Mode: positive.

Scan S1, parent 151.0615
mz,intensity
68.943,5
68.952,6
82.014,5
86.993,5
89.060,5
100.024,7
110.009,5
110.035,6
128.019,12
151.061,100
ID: The ion is C6H7N4O+. Retention time: 6.4 min.

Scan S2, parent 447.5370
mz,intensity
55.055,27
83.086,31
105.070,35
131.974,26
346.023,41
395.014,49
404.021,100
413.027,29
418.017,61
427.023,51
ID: Low-mass fragments fit 105.070 C8H9+, 83.086 C6H11+, 55.055 C4H7+. Retention time: 6.0 min.

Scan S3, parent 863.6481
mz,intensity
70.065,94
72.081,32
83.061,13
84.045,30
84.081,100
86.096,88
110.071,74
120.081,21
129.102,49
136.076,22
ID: Low-mass fragments fit 136.076 C8H10NO+, 129.102 C6H13N2O+, 120.081 C8H10N+, 110.071 C5H8N3+, 86.096 C5H12N+, 84.081 C5H10N+, 84.045 C4H6NO+, 83.061 C4H7N2+, 72.081 C4H10N+, 70.065 C4H8N+. Commonly read as 136.076 (tyrosine immonium), 120.081 (phenylalanine immonium), 110.071 (histidine immonium), though other structures fit. Retention time: 6.2 min.

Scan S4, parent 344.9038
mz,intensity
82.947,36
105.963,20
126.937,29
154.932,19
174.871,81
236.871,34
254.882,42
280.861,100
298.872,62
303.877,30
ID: Reads as inorganic or metal-containing ion. Estimated probability 0.80. Retention time: 6.1 min.

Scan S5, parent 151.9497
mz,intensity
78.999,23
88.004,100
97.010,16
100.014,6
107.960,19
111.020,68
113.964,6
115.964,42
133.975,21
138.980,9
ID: Precursor loses CO2 to 107.960. Retention time: 6.0 min.

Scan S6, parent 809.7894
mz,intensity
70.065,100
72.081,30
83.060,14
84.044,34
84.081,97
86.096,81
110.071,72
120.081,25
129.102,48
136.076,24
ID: Low-mass fragments fit 136.076 C8H10NO+, 129.102 C6H13N2O+, 120.081 C8H10N+, 110.071 C5H8N3+, 86.096 C5H12N+, 84.081 C5H10N+, 84.044 C4H6NO+, 83.060 C4H7N2+, 72.081 C4H10N+, 70.065 C4H8N+. Commonly read as 136.076 (tyrosine immonium), 120.081 (phenylalanine immonium), 110.071 (histidine immonium), though other structures fit. Retention time: 6.2 min.

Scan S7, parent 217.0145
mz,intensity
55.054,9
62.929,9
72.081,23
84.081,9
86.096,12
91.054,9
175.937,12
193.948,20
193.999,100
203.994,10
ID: Reads as iron adduct ion (FeC5H11N3O3+). Estimated probability 0.68. Retention time: 6.9 min.

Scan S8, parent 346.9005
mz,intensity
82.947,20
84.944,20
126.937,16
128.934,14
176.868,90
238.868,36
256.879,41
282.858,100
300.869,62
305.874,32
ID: Reads as inorganic or metal-containing ion. Estimated probability 0.80. Retention time: 6.1 min.

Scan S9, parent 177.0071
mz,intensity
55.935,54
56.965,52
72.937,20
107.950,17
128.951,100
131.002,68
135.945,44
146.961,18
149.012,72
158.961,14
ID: Reads as inorganic or metal-containing ion. Estimated probability 0.80. Retention time: 7.5 min.

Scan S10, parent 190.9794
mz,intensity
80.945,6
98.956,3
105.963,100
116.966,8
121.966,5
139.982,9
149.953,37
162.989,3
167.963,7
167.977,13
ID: Reads as inorganic or metal-containing ion. Estimated probability 0.80. Retention time: 6.9 min.

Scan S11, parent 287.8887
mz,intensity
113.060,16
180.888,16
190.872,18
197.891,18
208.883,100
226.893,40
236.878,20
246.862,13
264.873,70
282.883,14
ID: Reads as inorganic or metal-containing ion. Estimated probability 0.80. Retention time: 7.3 min.

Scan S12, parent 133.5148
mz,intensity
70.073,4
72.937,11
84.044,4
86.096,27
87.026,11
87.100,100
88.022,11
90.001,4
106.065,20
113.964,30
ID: Not annotated. Retention time: 6.0 min.

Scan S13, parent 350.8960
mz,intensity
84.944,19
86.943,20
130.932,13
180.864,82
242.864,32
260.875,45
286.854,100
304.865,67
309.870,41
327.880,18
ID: Reads as inorganic or metal-containing ion. Estimated probability 0.80. Retention time: 6.1 min.

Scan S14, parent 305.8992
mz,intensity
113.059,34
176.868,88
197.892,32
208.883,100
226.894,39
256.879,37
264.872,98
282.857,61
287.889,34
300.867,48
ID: Reads as inorganic or metal-containing ion. Estimated probability 0.65. Retention time: 6.0 min.

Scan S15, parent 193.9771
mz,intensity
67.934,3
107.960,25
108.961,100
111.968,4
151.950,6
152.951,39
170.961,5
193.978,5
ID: Reads as inorganic or metal-containing ion. Estimated probability 0.80. Retention time: 6.1 min.

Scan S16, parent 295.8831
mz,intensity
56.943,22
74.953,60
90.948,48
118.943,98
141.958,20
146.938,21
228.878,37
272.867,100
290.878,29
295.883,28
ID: Reads as inorganic or metal-containing ion. Estimated probability 0.80. Retention time: 6.0 min.

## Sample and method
Acquired on: Q Exactive
Method: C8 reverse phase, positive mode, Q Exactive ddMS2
Run type: blank
Study: Mice GIMap Small-Intestine Positive
MassIVE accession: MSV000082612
